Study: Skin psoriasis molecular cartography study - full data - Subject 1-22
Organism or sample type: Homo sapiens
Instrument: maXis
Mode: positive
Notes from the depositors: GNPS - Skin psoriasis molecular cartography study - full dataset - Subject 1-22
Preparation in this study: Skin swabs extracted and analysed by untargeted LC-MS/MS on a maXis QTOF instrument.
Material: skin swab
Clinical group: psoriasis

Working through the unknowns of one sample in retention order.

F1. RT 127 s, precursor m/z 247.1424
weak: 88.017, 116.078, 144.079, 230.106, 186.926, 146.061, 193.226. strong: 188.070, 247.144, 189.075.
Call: Ion formula C14H19N2O2+; adduct and structure open. A better scan would help confirm this. Estimated probability 0.96.
Fragment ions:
  m/z 188.070 C11H10NO2+ (loss of C3H9N)
  m/z 247.144 C14H19N2O2+ (precursor)

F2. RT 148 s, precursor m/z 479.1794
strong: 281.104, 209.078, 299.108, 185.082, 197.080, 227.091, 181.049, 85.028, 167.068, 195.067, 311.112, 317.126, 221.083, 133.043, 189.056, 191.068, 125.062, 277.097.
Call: Best ion formula, uncertain: C20H31O13+. A better scan would help confirm this.

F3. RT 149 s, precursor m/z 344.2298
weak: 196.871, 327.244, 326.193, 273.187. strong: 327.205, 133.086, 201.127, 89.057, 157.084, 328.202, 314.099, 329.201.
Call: Ion formula C14H34NO8+; adduct and structure open. A better scan would help confirm this.

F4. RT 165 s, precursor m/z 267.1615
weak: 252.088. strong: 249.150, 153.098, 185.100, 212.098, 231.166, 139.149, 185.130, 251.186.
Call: Precursor loses H2O to 249.150. Small ions: 139.149 C10H19+.

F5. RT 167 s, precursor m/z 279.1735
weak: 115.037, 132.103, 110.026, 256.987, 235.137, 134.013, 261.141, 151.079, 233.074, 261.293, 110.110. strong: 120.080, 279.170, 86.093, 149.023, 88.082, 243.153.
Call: Formula candidates: C12H27N2O3S+, score 0.29. Precursor loses 2 H2O to 243.153. Small ions: 132.103 C6H14NO2+.

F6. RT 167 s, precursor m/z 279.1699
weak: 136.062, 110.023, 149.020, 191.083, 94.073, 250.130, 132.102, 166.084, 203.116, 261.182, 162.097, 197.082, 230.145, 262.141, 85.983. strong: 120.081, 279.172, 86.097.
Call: C15H23N2O3+; most likely C15H22N2O3 as [M+H]+. No structure assigned. Likely class: Carboxylic acids and derivatives. A better scan would help confirm this. Estimated probability 0.80.
Fragment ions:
  m/z 86.097 C5H12N+
  m/z 110.023 C5H4NO2+
  m/z 120.081 C8H10N+
  m/z 132.102 C6H14NO2+
  m/z 279.172 C15H23N2O3+ (precursor)

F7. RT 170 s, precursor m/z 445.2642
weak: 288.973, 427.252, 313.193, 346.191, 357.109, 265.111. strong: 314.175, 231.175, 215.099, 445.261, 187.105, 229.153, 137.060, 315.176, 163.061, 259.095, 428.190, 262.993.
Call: Best ion formula, uncertain: C20H37N4O7+. A better scan would help confirm this. Estimated probability 0.81.
Structure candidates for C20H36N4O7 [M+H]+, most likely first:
  COC(=O)C(NC(=O)C(NC(=O)C(NC(=O)C(N)CC(=O)O)C(C)C)C(C)C)C(C)C (in silico) 0.04
  CC(C)CC(NC(=O)C(NC(=O)C(NC(=O)C(N)CC(=O)O)C(C)C)C(C)C)C(=O)O (in silico) 0.03
  CCC(C)C(NC(=O)C(NC(=O)C(NC(=O)C(N)CC(=O)O)C(C)C)C(C)C)C(=O)O (in silico) 0.03
  other 0.90
Fragment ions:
  m/z 137.060 C8H9O2+
  m/z 163.061 C7H7N4O+
  m/z 215.099 C4H15N4O6+
  m/z 229.153 C11H21N2O3+
  m/z 231.175 C16H23O+
  m/z 313.193 C19H25N2O2+
  m/z 314.175 C19H24NO3+
  m/z 427.252 C20H35N4O6+ (loss of H2O)
  m/z 445.261 C20H37N4O7+ (precursor)

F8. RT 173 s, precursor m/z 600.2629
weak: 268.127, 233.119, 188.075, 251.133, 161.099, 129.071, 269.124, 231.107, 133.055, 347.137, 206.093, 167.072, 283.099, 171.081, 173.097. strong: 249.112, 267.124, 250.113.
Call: Tentatively Lyoniresinol 9'-glucoside, COc1cc(C2c3c(cc(OC)c(O)c3OC)CC(CO)C2COC2OC(CO)C(O)C(O)C2O)cc(OC)c1O or a related isomer (C28H38O13, [M+NH4]+). Estimated probability 0.55.
Structure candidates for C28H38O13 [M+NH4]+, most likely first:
  Lyoniresinol 9'-glucoside, COc1cc(C2c3c(cc(OC)c(O)c3OC)CC(CO)C2COC2OC(CO)C(O)C(O)C2O)cc(OC)c1O 0.55
  Lyoniresinol 9-glucoside, COc1cc(C2c3c(cc(OC)c(O)c3OC)CC(COC3OC(CO)C(O)C(O)C3O)C2CO)cc(OC)c1O 0.17
  other 0.28
Fragment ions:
  m/z 249.112 C14H17O4+
  m/z 267.124 C14H19O5+

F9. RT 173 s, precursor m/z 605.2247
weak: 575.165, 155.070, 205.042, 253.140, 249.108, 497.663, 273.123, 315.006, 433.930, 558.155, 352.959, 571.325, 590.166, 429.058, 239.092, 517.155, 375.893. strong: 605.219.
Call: Best ion formula, uncertain: C28H38NaO13+. A better scan would help confirm this.

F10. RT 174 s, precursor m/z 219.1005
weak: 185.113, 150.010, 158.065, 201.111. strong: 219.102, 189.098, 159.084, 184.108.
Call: Best ion formula, uncertain: C13H15O3+. A better scan would help confirm this.

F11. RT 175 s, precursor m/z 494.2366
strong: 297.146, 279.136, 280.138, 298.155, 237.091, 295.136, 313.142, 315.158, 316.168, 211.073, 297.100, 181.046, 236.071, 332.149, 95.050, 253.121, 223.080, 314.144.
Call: Best ion formula, uncertain: C25H36NO9+. A better scan would help confirm this. Estimated probability 0.79.
Fragment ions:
  m/z 223.080 C8H15O7+
  m/z 236.071 C15H10NO2+
  m/z 237.091 C16H13O2+
  m/z 253.121 C17H17O2+
  m/z 280.138 C11H22NO7+
  m/z 297.146 C19H21O3+
  m/z 298.155 C19H22O3+•
  m/z 313.142 C19H21O4+
  m/z 314.144 C11H24NO9+
  m/z 315.158 C19H23O4+
  m/z 316.168 C22H22NO+
  m/z 332.149 C18H22NO5+

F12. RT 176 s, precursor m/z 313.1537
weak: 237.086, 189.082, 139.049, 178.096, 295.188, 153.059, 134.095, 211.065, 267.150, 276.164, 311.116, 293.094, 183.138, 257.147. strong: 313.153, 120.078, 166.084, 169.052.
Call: Tentatively Phe-Phe, NC(Cc1ccccc1)C(=O)NC(Cc1ccccc1)C(=O)O or a related isomer (C18H20N2O3, [M+H]+).

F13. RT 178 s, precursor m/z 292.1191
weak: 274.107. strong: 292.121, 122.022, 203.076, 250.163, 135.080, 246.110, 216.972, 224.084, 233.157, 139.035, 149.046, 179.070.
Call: Best ion formula, uncertain: C12H22NO5S+. A better scan would help confirm this.

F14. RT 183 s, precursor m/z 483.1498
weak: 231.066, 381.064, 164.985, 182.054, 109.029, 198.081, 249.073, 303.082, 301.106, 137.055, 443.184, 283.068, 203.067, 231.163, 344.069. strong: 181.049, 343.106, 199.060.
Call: Best ion formula, uncertain: C22H27O12+. Another ion of the same compound would help confirm this. Estimated probability 0.84.
Fragment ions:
  m/z 109.029 C6H5O2+
  m/z 181.049 C9H9O4+
  m/z 199.060 C9H11O5+
  m/z 231.066 C13H11O4+
  m/z 301.106 C17H17O5+

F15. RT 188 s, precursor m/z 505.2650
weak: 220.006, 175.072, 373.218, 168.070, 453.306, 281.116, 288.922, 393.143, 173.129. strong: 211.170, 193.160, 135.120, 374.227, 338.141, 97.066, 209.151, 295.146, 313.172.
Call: C24H41O11+; most likely C24H40O11 as [M+H]+. No structure assigned.
